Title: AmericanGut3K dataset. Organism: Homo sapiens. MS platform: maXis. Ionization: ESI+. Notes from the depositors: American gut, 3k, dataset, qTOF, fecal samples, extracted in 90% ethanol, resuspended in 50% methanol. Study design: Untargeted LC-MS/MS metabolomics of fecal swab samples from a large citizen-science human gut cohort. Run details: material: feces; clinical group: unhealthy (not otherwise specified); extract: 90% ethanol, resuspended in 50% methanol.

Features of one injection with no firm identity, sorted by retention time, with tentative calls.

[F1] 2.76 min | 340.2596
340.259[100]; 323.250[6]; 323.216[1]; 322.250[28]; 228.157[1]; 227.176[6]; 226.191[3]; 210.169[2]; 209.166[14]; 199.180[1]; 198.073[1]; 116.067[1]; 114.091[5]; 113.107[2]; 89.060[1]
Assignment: Best ion formula, uncertain: C18H34N3O3+. A better scan would help confirm this.

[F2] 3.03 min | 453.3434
453.345[100] [C24H45N4O4+ precursor]; 451.212[3]; 436.336[5]; 435.332[15] [C24H43N4O3+]; 420.206[2]; 393.224[2]; 340.257[2]; 339.269[1]; 323.253[2]; 322.253[20]; 285.038[1]; 278.151[2] [C16H22O4+•]; 277.119[1]; 237.109[1]; 229.162[3]; 228.179[2]; 228.158[3] [C12H22NO3+]; 227.176[2]; 226.191[4] [C12H24N3O+]; 210.166[5]; 209.165[13] [C12H21N2O+]; 208.173[2]; 180.095[1]; 164.212[1]; 159.113[1]; 130.096[2]; 116.070[2] [C5H10NO2+]; 114.090[8]
Assignment: The ion is C24H45N4O4+. Likely class: Lactams. A better scan would help confirm this.

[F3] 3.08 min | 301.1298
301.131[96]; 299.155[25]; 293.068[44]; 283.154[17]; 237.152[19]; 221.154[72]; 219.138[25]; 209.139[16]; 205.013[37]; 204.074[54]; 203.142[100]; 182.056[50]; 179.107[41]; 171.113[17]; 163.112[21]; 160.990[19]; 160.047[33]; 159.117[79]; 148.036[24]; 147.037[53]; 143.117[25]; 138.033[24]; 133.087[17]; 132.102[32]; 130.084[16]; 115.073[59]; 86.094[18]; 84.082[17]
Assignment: No confident match or formula.

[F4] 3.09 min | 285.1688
250.153[10]; 249.158[7]; 231.124[8]; 225.111[9]; 224.089[9]; 221.155[28]; 219.036[7]; 216.111[10]; 204.145[22]; 203.142[100] [C14H19O+]; 188.106[11]; 179.112[10]; 176.150[7]; 163.114[13]; 160.115[11]; 159.114[19]; 156.006[14]; 152.084[7]; 147.119[7]; 144.074[12]; 135.117[8] [C10H15+]; 133.088[18]; 119.085[40] [C9H11+]; 115.075[63] [C6H11O2+]; 108.042[19]; 97.065[8] [C6H9O+]; 95.088[10]; 89.062[16]
Assignment: Best ion formula, uncertain: C15H25O5+. A better scan would help confirm this.

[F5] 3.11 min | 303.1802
285.169[4]; 268.164[4]; 267.159[5] [C15H23O4+]; 249.145[7]; 239.165[4]; 231.139[8]; 222.157[3]; 221.154[45] [C14H21O2+]; 204.149[15]; 203.143[100] [C14H19O+]; 189.127[5] [C13H17O+]; 175.148[10] [C13H19+]; 164.113[3]; 163.112[8] [C11H15O+]; 162.135[4]; 161.135[9]; 160.120[5]; 159.117[50] [C12H15+]; 144.097[4]; 121.100[7] [C9H13+]; 119.085[28] [C9H11+]; 115.075[42] [C6H11O2+]; 97.063[5]
Assignment: C15H27O6+; most likely C15H26O6 as [M+H]+. No structure assigned.

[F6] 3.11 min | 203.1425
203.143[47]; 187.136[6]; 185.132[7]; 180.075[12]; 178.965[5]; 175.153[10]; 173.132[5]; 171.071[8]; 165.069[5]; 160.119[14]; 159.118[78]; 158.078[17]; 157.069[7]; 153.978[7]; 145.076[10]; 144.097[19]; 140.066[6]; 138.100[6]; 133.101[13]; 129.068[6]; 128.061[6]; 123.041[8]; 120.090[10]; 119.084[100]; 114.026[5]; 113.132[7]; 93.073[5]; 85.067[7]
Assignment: Best ion formula, uncertain: C14H19O+. A better scan would help confirm this. Some main peaks are unassigned, so the spectrum may be mixed.

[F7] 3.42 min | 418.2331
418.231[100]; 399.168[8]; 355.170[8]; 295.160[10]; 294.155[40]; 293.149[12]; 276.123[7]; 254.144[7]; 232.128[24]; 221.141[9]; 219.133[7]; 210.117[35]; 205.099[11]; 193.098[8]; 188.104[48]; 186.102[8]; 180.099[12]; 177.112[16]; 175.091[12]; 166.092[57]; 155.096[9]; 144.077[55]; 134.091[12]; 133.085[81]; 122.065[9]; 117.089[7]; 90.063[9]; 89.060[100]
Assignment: Fragments with one fitting formula: 144.077 C5H10N3O2+, 89.060 C4H9O2+. Commonly read as 89.060 (polyethylene glycol unit), though other structures fit.

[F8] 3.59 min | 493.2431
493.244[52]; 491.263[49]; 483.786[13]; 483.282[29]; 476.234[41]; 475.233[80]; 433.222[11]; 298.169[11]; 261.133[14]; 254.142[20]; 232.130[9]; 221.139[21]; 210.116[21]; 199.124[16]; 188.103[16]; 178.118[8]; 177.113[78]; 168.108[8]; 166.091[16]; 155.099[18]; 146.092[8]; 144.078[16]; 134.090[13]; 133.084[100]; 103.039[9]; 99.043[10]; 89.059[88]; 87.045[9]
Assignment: Best ion formula, uncertain: C26H37O9+. A better scan would help confirm this.

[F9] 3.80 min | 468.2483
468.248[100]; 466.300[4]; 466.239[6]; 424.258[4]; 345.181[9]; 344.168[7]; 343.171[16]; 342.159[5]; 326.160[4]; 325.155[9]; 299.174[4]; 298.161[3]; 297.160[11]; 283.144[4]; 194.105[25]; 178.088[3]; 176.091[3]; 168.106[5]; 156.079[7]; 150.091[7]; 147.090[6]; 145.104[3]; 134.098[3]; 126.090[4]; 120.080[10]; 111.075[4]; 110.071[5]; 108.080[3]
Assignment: Losses from the precursor: CO2 to 424.258. Fragments with one fitting formula: 150.091 C9H12NO+, 110.071 C5H8N3+, 108.080 C7H10N+. Commonly read as 110.071 (histidine immonium), though other structures fit.

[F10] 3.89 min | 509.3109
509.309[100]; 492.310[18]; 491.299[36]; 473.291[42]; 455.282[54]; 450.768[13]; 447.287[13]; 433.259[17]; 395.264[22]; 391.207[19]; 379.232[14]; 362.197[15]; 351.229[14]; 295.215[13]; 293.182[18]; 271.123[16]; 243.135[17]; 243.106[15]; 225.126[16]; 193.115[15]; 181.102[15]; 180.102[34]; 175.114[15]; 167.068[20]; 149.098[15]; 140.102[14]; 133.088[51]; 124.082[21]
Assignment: Losses from the precursor: H2O to 491.299.

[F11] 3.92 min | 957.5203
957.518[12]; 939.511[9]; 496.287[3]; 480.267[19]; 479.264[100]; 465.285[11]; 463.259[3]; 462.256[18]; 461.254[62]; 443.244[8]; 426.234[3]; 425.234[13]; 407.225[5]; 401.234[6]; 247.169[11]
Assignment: Best ion formula, uncertain: C52H77O16+.

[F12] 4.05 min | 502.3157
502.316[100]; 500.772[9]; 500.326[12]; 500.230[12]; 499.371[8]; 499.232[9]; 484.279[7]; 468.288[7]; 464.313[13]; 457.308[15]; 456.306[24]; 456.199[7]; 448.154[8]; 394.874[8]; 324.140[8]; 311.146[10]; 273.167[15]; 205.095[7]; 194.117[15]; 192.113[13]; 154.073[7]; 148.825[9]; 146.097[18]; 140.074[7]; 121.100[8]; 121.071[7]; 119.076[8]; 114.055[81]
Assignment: Best ion formula, uncertain: C29H44NO6+. A better scan would help confirm this.

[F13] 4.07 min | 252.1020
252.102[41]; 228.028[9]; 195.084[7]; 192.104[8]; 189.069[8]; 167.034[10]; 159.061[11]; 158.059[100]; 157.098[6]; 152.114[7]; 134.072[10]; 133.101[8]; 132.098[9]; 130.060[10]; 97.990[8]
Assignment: Best ion formula, uncertain: C16H14NO2+. A better scan would help confirm this.

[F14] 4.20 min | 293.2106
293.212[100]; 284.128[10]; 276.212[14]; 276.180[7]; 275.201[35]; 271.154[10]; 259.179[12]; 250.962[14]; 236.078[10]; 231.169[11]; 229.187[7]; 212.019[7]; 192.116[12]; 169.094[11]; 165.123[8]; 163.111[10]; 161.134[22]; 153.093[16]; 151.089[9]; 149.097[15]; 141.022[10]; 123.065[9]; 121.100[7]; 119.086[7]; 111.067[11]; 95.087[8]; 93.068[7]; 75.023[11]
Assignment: Best ion formula, uncertain: C18H29O3+. A better scan would help confirm this.

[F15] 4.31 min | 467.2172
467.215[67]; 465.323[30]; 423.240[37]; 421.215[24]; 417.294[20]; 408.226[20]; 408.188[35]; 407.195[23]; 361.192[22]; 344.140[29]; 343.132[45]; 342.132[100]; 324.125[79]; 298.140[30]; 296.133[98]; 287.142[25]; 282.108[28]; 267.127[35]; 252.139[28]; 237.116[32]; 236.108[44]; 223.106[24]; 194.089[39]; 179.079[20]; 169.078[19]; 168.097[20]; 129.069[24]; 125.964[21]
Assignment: The ion is C26H31N2O6+. A better scan would help confirm this.

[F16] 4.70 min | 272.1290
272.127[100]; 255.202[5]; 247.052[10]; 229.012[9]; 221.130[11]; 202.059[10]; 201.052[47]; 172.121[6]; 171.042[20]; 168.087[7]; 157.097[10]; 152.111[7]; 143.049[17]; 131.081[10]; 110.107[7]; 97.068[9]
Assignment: Best ion formula, uncertain: C16H18NO3+. A better scan would help confirm this.

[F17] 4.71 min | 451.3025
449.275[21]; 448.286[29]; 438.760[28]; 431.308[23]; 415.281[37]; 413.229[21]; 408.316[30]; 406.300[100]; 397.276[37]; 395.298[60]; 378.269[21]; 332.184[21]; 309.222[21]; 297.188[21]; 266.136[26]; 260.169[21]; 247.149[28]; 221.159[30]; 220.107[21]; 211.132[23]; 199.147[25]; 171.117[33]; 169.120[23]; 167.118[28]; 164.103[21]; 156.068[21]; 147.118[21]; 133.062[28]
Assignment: Losses from the precursor: 2 H2O to 415.281.

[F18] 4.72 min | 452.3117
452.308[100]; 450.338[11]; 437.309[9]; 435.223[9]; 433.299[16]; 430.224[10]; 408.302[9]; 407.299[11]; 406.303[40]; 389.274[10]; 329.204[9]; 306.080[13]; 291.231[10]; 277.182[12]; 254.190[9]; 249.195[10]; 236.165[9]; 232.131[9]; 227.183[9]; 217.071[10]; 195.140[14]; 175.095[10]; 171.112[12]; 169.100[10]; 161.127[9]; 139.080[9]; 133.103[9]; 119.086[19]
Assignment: Fragments with one fitting formula: 171.112 C8H15N2O2+.

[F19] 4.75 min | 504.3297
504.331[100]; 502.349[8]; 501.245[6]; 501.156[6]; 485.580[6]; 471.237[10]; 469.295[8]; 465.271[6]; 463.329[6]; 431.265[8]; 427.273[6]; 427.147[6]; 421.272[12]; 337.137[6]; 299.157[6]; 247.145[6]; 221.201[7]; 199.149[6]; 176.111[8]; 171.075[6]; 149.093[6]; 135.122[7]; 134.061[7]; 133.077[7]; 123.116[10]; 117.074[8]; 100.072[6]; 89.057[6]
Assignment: Best ion formula, uncertain: C27H47NNaO6+. This ion alone may not settle the call.
